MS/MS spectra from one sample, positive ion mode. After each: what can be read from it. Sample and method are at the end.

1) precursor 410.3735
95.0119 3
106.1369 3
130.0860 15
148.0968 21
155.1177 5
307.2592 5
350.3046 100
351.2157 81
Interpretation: Low-mass fragments fit 155.1177 C8H15N2O+, 148.0968 C6H14NO3+. No confident formula. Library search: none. Retention time: 20.9 min.

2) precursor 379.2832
119.0855 3 C9H11+
121.1011 5 C9H13+
133.1012 3 C10H13+
135.1168 2
147.1168 3
161.1325 3 C12H17+
163.1482 3
171.1168 3 C13H15+
175.1480 6 C13H19+
177.1637 4 C13H21+
185.1325 4 C14H17+
187.1481 3
189.1272 3
189.1638 11 C14H21+
191.1794 3 C14H23+
199.1481 3 C15H19+
203.1430 4 C14H19O+
203.1793 17 C15H23+
245.2263 9 C18H29+
259.2057 3
259.2420 11 C19H31+
269.2264 27 C20H29+
287.2367 71 C20H31O+
305.2475 16 C20H33O2+
361.2737 8 C23H37O3+
379.2841 100 precursor
Interpretation: C23H39O4+; most likely C23H38O4 as [M+H]+. No structure assigned. Likely class: Glycerolipids. Retention time: 21.2 min.

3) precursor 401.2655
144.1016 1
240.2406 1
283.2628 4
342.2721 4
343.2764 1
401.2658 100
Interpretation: Ion formula C23H38NaO4+; adduct and structure open. Another ion of the same compound would help confirm this. Retention time: 21.3 min.

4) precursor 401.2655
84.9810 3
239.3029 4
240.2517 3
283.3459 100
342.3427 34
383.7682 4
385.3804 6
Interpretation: Ion formula probably C23H38NaO4+. Another ion of the same compound would help confirm this. Much of the strong signal is not assigned to this ion. Retention time: 21.3 min.

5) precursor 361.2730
91.0538 3 C7H7+
93.0694 2 C7H9+
95.0849 3 C7H11+
105.0696 7 C8H9+
117.0697 3 C9H9+
119.0854 16 C9H11+
120.0892 2
121.1011 4 C9H13+
129.0545 18 C6H9O3+
131.0855 5 C10H11+
133.1011 4 C10H13+
135.1171 3 C10H15+
143.0858 2 C11H11+
145.1013 2 C11H13+
147.1169 3 C11H15+
157.1007 4 C12H13+
159.1162 2 C12H15+
161.0960 4 C11H13O+
161.1325 4 C12H17+
163.1483 2 C12H19+
171.1160 4 C13H15+
175.1119 2 C12H15O+
175.1481 5 C13H19+
185.1325 4 C14H17+
189.1636 7 C14H21+
199.1479 3 C15H19+
201.1636 2 C15H21+
203.1790 7 C15H23+
213.1631 3 C16H21+
240.2682 4
243.2106 6 C18H27+
245.2260 7 C18H29+
259.2422 3 C19H31+
269.2262 31 C20H29+
287.2366 23 C20H31O+
361.2733 100 precursor
Interpretation: Tentatively the lipid MG 20:4 (C23H38O4, [M+H-H2O]+). Retention time: 21.3 min.

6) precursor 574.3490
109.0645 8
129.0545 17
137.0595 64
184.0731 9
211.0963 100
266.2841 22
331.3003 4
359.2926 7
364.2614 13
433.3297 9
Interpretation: Low-mass fragments fit 129.0545 C6H9O3+. Formula candidates: C29H53NO8P+ (score 0.46, explains 82%); C36H48NO5+ (score 0.14, explains 82%). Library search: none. Retention time: 21.3 min.

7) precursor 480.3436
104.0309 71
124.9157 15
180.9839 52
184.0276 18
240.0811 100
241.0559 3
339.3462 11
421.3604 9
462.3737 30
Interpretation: Ion formula C24H51NO6P+; adduct and structure open. This scan alone may not settle the call. Retention time: 21.4 min.

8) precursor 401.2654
144.1018 2
239.2370 4 C16H31O+
240.2405 1
283.2637 1 C18H35O2+
311.2943 2
341.2686 18 C20H37O4+
342.2716 4
401.2662 100 precursor
Interpretation: Tentatively the lipid MG 20:4 (C23H38O4, [M+Na]+). Another ion of the same compound would help confirm this. Retention time: 21.4 min.

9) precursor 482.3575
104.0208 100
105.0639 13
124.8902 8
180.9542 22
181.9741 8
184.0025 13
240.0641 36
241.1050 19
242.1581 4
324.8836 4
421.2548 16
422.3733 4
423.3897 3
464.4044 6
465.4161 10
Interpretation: Ion formula C24H53NO6P+; adduct and structure open. This scan alone may not settle the call. Retention time: 21.4 min.

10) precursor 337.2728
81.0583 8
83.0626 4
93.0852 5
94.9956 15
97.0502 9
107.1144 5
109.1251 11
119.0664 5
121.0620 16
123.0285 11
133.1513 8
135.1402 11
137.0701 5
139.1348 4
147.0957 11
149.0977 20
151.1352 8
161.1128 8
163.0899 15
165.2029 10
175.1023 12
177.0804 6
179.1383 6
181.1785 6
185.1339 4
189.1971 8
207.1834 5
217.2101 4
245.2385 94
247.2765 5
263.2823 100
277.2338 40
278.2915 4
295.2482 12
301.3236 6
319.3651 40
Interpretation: Ion formula C21H37O3+; adduct and structure open. This scan alone may not settle the call. Much of the strong signal is not assigned to this ion. Retention time: 21.6 min.

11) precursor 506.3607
104.1067 23 C5H14NO+
124.9997 2 C2H6O4P+
181.0259 7 C5H10O5P+
184.0731 9 C5H15NO4P+
240.0993 10 C8H19NO5P+
365.3042 1
446.2722 1
506.3594 100 precursor
Interpretation: C26H53NO6P+; most likely C26H52NO6P as [M+H]+. No structure assigned. Likely class: Glycerophospholipids. Retention time: 21.8 min.

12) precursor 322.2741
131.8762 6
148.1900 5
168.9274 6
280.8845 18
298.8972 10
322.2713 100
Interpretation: Ion formula probably C20H36NO2+. Retention time: 21.8 min.

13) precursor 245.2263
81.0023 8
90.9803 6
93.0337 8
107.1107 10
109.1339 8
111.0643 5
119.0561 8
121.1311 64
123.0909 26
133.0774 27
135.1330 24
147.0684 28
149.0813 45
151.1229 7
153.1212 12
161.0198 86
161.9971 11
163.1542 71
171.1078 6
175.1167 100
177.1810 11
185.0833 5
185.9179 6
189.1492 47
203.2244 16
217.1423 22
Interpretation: Ion formula C18H29+; adduct and structure open. This scan alone may not settle the call. Much of the strong signal is not assigned to this ion. Retention time: 21.9 min.

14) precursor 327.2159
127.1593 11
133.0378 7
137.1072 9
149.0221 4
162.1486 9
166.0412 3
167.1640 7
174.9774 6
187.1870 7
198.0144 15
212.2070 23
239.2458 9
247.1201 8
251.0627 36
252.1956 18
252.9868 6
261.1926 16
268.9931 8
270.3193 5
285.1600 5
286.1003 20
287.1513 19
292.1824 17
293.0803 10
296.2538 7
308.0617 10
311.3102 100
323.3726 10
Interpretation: Low-mass fragments fit 162.1486 C8H20NO2+, 137.1072 C8H13N2+. No confident formula. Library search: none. Retention time: 22.0 min.

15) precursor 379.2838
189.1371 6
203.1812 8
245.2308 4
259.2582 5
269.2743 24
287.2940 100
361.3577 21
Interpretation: Ion formula C23H39O4+; adduct and structure open. This scan alone may not settle the call. Retention time: 22.1 min.

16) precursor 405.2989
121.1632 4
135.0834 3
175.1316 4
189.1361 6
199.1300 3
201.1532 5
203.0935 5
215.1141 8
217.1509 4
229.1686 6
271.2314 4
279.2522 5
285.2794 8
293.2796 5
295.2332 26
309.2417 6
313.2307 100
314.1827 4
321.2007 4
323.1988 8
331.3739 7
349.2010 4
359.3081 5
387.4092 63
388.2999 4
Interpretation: Ion formula C25H41O4+; adduct and structure open. This scan alone may not settle the call. Much of the strong signal is not assigned to this ion. Retention time: 22.2 min.

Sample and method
Sample origin: Papio anubis
Instrument: LTQ Orbitrap Velos (Thermo Scientific)
Sample metadata: material: fetal cardiac tissue
Data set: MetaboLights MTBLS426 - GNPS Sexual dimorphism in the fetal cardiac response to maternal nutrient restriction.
Tags: Papio anubis
